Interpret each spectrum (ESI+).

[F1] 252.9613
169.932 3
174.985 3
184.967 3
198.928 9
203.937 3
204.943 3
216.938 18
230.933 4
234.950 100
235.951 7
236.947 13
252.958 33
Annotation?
Reads as inorganic or metal-containing ion. (p = 0.80). Eluted at 0.1 min.

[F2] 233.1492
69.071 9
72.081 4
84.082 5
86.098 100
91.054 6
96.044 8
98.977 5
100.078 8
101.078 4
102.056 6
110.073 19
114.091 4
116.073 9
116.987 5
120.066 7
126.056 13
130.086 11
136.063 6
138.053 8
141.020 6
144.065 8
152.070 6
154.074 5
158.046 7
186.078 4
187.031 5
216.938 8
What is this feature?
Ion formula probably C10H21N2O4+. Some main peaks are unassigned, so the spectrum may be mixed. Eluted at 0.7 min.

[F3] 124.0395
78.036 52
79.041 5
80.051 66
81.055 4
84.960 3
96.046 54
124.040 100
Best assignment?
Ion formula probably C6H6NO2+. May be an in-source fragment. Eluted at 0.4 min.

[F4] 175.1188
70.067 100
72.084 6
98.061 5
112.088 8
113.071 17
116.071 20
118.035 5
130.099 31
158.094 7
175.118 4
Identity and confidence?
The ion is C6H15N4O2+. A better scan would help confirm this. Some main peaks are unassigned, so the spectrum may be mixed. Eluted at 0.3 min.

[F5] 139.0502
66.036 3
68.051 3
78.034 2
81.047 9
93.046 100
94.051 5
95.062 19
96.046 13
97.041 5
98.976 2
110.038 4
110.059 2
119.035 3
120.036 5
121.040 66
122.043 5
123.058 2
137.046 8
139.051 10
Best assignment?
Ion C6H7N2O2+, likely [M+H]+ of C6H6N2O2; structure open. A better scan would help confirm this. (p = 0.92). Eluted at 0.3 min.
Fragment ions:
  121.040 = C6H5N2O+ (H2O lost)
  93.046 = C5H5N2+ (CH2O2 lost)
Chance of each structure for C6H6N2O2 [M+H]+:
  Urocanic acid, O=C(O)C=Cc1cnc[nH]1 (36%)
  3-imino-4H-pyridine-2-carboxylic acid, N=C1CC=CN=C1C(=O)O (3%)
  4H-diazepine-7-carboxylic acid, O=C(O)C1=NN=CCC=C1 (3%)
  none of these (58%)

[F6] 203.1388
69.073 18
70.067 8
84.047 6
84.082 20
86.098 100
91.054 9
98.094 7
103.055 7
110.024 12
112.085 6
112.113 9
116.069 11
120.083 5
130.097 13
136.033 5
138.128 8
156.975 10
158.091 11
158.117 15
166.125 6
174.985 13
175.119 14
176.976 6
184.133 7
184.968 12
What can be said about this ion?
Ion formula probably C9H19N2O3+. A better scan would help confirm this. Eluted at 0.8 min.

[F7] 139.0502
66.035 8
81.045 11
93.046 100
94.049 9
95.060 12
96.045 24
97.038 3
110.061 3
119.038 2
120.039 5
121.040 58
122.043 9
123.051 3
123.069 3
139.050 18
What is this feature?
Ion C6H7N2O2+, likely [M+H]+ of C6H6N2O2; structure open. A better scan would help confirm this. (p = 0.92). Eluted at 0.3 min.
Fragment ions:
  139.050 = C6H7N2O2+ (precursor)
  121.040 = C6H5N2O+ (H2O lost)
  96.045 = C5H6NO+ (HNCO lost)
  95.060 = C5H7N2+ (CO2 lost)
  81.045 = C4H5N2+ (C2H2O2 lost)
  66.035 = C4H4N+ (C2H3NO2 lost)
Chance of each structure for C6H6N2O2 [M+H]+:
  Urocanic acid, O=C(O)C=Cc1cnc[nH]1 (36%)
  3-imino-4H-pyridine-2-carboxylic acid, N=C1CC=CN=C1C(=O)O (3%)
  4H-diazepine-7-carboxylic acid, O=C(O)C1=NN=CCC=C1 (3%)
  none of these (58%)

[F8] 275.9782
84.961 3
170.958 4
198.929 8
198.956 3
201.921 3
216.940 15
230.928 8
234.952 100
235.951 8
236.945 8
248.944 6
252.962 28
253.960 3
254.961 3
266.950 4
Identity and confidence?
Reads as inorganic or metal-containing ion. (p = 0.80). Eluted at 0.1 min.

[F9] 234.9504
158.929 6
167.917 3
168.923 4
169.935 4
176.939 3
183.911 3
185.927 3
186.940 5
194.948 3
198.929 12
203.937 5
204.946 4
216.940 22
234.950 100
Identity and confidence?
Reads as inorganic or metal-containing ion. (p = 0.80). Eluted at 0.1 min.

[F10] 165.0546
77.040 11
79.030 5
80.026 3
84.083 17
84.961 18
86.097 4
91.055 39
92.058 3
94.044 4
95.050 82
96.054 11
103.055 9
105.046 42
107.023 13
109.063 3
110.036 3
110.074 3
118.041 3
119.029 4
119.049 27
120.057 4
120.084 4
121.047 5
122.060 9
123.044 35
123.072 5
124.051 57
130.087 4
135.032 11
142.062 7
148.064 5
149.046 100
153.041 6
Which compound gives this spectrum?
Ion formula probably C9H9O3+. Eluted at 0.5 min.

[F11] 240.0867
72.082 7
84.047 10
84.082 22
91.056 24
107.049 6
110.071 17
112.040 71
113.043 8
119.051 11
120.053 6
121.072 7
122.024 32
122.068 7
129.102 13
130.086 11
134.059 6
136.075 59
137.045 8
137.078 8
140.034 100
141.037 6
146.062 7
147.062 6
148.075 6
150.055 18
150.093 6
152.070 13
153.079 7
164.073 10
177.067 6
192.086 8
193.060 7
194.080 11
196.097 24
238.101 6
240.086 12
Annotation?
Ion C11H14NO5+, likely [M+H]+ of C11H13NO5; structure open. (p = 0.76). Eluted at 0.8 min.
Fragment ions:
  240.086 = C11H14NO5+ (precursor)
  196.097 = C10H14NO3+ (CO2 lost)
  152.070 = C8H10NO2+ (C3H4O3 lost)
  150.055 = C8H8NO2+ (C3H6O3 lost)
  148.075 = C9H10NO+ (C2H4O4 lost)
  140.034 = C6H6NO3+ (C5H8O2 lost)
  137.045 = C4H9O5+ (C7H5N lost)
  136.075 = C8H10NO+ (C3H4O4 lost)
  122.024 = C6H4NO2+ (C5H10O3 lost)
  112.040 = C5H6NO2+ (C6H8O3 lost)
  107.049 = C7H7O+ (C4H7NO4 lost)

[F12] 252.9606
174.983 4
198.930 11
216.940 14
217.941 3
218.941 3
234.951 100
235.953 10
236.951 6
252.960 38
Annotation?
Reads as inorganic or metal-containing ion. (p = 0.80). Eluted at 0.2 min.

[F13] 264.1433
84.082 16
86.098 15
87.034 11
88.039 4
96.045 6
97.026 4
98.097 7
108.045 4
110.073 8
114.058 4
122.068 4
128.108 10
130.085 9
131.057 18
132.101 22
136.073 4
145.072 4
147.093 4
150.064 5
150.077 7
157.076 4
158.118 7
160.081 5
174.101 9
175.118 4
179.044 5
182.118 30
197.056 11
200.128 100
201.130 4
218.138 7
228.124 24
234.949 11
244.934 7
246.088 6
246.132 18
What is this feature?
Ion C11H22NO6+, likely [M+H]+ of C11H21NO6; structure open. A better scan would help confirm this. (p = 0.76). Eluted at 0.7 min.
Fragment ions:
  200.128 = C10H18NO3+ (CH2O2 + H2O lost)
  182.118 = C10H16NO2+ (CH6O4 lost)
  158.118 = C8H16NO2+ (C3H6O4 lost)
  108.045 = C6H6NO+ (C5H16O5 lost)
  98.097 = C6H12N+ (C5H10O6 lost)
  96.045 = C5H6NO+ (C6H16O5 lost)
  84.082 = C5H10N+ (C6H12O6 lost)

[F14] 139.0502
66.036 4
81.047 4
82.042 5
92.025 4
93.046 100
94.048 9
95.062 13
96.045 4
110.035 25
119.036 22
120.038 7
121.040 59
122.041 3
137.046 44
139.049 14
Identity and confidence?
Ion C6H7N2O2+, likely [M+H]+ of C6H6N2O2; structure open. A better scan would help confirm this. (p = 0.80). Eluted at 0.4 min.
Fragment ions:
  121.040 = C6H5N2O+ (H2O lost)
  93.046 = C5H5N2+ (CH2O2 lost)
Chance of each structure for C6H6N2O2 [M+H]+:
  Urocanic acid, O=C(O)C=Cc1cnc[nH]1 (13%)
  Nicoxamat, O=C(NO)c1cccnc1 (6%)
  2-aminonicotinic acid, Nc1ncccc1C(=O)O (6%)
  1H-1,4-diazepine-2-carboxylic acid, O=C(O)C1=CN=CC=CN1 (3%)
  none of these (72%)

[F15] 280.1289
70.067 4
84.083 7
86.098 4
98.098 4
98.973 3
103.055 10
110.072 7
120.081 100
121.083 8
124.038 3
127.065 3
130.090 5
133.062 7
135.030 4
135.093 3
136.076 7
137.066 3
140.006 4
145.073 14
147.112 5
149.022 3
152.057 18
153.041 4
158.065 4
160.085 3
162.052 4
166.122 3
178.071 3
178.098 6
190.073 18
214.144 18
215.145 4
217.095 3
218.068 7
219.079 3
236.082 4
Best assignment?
Tentatively Phe-Asn, NC(=O)CC(NC(=O)C(N)Cc1ccccc1)C(=O)O or a related isomer (C13H17N3O4, [M+H]+). A better scan would help confirm this. (p = 0.64). Eluted at 0.9 min.
Fragment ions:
  190.073 = C10H10N2O2+•
  178.098 = C9H12N3O+ (C4H6O3 lost)
  162.052 = C4H8N3O4+ (C9H10 lost)
  152.057 = C7H8N2O2+•
  136.076 = C8H10NO+ (C5H8N2O3 lost)
  133.062 = C4H9N2O3+ (C9H9NO lost)
  120.081 = C8H10N+ (C5H8N2O4 lost)
  110.072 = C5H8N3+ (C8H10O4 lost)
  103.055 = C8H7+ (C5H11N3O4 lost)
Chance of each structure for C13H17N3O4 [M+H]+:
  Phe-Asn, NC(=O)CC(NC(=O)C(N)Cc1ccccc1)C(=O)O (64%)
  none of these (36%)

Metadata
Organism or sample type: Mus musculus
Mass spectrometer: maXis
Preparation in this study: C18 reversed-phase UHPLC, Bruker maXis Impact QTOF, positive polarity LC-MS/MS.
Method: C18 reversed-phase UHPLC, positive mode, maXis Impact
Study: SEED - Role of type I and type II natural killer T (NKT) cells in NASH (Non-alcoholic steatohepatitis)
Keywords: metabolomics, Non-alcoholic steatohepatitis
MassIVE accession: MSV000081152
